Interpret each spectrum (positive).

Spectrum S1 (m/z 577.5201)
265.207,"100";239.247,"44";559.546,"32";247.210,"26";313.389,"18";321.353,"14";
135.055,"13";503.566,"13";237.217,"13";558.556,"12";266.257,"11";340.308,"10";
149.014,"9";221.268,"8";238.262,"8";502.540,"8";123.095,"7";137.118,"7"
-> Ion formula C37H69O4+; adduct and structure open. This scan alone may not settle the call. Some main peaks are unassigned, so the spectrum may be mixed. Observed at 1668 s.

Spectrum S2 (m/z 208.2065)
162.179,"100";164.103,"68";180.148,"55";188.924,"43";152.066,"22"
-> Ion formula C14H26N+; adduct and structure open. Some main peaks are unassigned, so the spectrum may be mixed. Observed at 1670 s.

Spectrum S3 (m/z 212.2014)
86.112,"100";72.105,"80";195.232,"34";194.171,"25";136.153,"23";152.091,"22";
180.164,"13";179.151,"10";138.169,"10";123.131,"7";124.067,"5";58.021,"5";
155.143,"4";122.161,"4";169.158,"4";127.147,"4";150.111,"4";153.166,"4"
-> Ion formula C13H26NO+; adduct and structure open. This scan alone may not settle the call. Some main peaks are unassigned, so the spectrum may be mixed. Observed at 1670 s.

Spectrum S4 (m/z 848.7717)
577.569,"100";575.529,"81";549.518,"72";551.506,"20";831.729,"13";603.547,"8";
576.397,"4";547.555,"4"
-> Best ion formula, uncertain: C53H102NO6+. Observed at 1671 s.

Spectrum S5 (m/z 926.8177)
909.702,"100";627.592,"75" = C39H79O5+;603.556,"40" = C36H75O6+;891.723,"13";601.552,"7";629.581,"7";
626.984,"6";908.199,"5";578.596,"4";289.285,"3";655.579,"3";628.212,"3";
579.607,"3";606.589,"3";339.265,"2";577.557,"2";599.627,"2"
-> Best ion formula, uncertain: C59H108NO6+. Observed at 1672 s.

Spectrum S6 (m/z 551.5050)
551.502,"100" = C35H67O4+ (precursor);95.086,"70" = C7H11+;109.102,"47" = C8H13+;239.238,"32" = C16H31O+;123.117,"29" = C9H15+;97.101,"29" = C7H13+;
137.133,"15" = C10H17+;111.117,"11" = C8H15+;495.268,"9";135.117,"7" = C10H15+;121.102,"7" = C9H13+;151.149,"6" = C11H19+;
439.206,"6";221.228,"5" = C16H29+;125.133,"5" = C9H17+;122.105,"5";165.164,"4" = C12H21+;110.105,"4"
-> Ion formula C35H67O4+; adduct and structure open. Likely class: Glycerolipids. Observed at 1672 s.

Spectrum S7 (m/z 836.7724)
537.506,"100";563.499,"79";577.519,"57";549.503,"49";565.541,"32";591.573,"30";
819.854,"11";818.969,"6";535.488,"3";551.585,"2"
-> Ion formula C52H102NO6+; adduct and structure open. This scan alone may not settle the call. Observed at 1673 s.

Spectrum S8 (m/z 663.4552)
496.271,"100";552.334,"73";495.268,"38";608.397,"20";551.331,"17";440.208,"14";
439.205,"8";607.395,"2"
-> Ion formula C42H64O4P+; adduct and structure open. Observed at 1674 s.

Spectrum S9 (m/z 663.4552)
608.436,"100" = C39H61O3P+•;607.553,"28";552.371,"18";551.521,"6";646.649,"3"
-> Likely Tris(2,4-di-tert-butylphenyl)phosphate, CC(C)(C)c1ccc(OP(=O)(Oc2ccc(C(C)(C)C)cc2C(C)(C)C)Oc2ccc(C(C)(C)C)cc2C(C)(C)C)c(C(C)(C)C)c1 (C42H63O4P, [M+H]+). Likely class: Organic phosphoric acids and derivatives. This scan alone may not settle the call. Observed at 1674 s.
Possible structures for C42H63O4P [M+H]+ (probability): Tris(2,4-di-tert-butylphenyl)phosphate, CC(C)(C)c1ccc(OP(=O)(Oc2ccc(C(C)(C)C)cc2C(C)(C)C)Oc2ccc(C(C)(C)C)cc2C(C)(C)C)c(C(C)(C)C)c1: 78%; something else: 22%

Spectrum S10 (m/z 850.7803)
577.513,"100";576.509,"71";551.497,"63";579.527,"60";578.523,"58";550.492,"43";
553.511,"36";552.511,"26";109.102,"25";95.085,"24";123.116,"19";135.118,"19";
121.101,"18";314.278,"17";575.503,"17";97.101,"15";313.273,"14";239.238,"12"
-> Best ion formula, uncertain: C53H102NO6+. What was isolated is the M+2 isotope of that ion. Observed at 1674 s.

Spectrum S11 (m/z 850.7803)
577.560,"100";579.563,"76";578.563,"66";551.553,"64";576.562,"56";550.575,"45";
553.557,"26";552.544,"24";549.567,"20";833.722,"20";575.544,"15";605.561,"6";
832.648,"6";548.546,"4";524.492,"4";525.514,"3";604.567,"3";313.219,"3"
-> Best ion formula, uncertain: C53H102NO6+. What was isolated is the M+2 isotope of that ion. Observed at 1675 s.

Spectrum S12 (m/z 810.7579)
537.488,"100" = C34H65O4+;551.469,"37";565.522,"36" = C36H69O4+;523.495,"30";509.518,"8";792.784,"5";
793.569,"4";579.599,"3"
-> Likely formula C50H96O6 ([M+NH4]+, ion C50H100NO6+). Likely class: Glycerolipids. Observed at 1675 s.

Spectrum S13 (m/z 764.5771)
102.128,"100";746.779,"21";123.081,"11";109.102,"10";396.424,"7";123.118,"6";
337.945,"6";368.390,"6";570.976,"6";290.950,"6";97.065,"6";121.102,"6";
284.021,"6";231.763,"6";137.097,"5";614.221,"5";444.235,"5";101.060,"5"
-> Fragments with one fitting formula: 137.097 C9H13O+, 123.118 C9H15+, 123.081 C8H11O+, 121.102 C9H13+, 109.102 C8H13+, 102.128 C6H16N+, 101.060 C5H9O2+, 97.065 C6H9O+. Observed at 1675 s.

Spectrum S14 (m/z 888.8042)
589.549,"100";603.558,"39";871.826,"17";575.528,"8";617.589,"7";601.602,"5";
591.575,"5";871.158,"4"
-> Best ion formula, uncertain: C56H106NO6+. Observed at 1677 s.

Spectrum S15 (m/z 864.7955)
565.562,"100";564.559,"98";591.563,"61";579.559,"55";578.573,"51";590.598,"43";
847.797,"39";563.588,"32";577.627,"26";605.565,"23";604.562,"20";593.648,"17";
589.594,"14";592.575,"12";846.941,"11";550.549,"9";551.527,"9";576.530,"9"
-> Best ion formula, uncertain: C54H104NO6+. What was isolated is the M+2 isotope of that ion. Observed at 1678 s.

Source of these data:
Source: Homo sapiens
Instrument: LTQ Orbitrap Velos
Study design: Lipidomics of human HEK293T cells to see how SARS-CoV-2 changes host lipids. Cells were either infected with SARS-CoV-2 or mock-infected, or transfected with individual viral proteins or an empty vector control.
Time: 24 h
Strain: HEK293T-ACE2
Treatment: SARS-CoV-2 infection (USA-WA1/2020)
Material: cells
Title: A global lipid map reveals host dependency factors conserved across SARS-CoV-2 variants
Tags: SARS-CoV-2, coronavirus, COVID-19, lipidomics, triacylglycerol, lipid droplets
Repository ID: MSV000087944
